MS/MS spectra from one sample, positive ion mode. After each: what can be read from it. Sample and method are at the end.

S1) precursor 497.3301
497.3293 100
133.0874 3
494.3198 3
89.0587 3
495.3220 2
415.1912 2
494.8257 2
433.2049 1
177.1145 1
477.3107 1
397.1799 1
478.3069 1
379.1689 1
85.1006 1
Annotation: By mass alone: 89.0587 C4H9O2+, 85.1006 C6H13+. Eluted at 6.7 min.

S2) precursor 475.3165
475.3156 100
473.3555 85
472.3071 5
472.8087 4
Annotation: Tentative composition C27H43N2O5+. This spectrum alone may not be enough to confirm it. Eluted at 6.7 min.

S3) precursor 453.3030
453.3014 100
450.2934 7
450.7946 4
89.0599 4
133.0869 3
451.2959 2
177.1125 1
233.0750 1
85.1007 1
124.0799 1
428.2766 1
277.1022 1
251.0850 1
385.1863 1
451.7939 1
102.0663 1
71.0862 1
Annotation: By mass alone: 89.0599 C4H9O2+, 85.1007 C6H13+, 71.0862 C5H11+. Eluted at 6.7 min.

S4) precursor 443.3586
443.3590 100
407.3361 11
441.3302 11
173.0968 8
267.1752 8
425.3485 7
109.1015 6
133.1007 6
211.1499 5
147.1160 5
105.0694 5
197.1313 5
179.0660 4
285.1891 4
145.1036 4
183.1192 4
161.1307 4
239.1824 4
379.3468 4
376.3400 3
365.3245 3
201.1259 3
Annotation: Neutral losses: H2O to 425.3485, 2 H2O to 407.3361. Eluted at 7.4 min.

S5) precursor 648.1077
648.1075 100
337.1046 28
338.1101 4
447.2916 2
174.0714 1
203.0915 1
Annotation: Tentative formulas, best first: C23H31NNaO15S2+ (score 0.09, explains 72%). Eluted at 10.7 min.

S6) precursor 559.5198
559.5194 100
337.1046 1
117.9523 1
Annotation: Composition C34H68N2NaO2+; not identified further. This ion alone may not settle the call. Eluted at 11.1 min.

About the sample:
Species: Homo sapiens
MS platform: maXis
Material: rectal swab
Method: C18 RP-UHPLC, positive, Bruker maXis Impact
Treatment: after probiotic supplement
Clinical group: pregnant
Project: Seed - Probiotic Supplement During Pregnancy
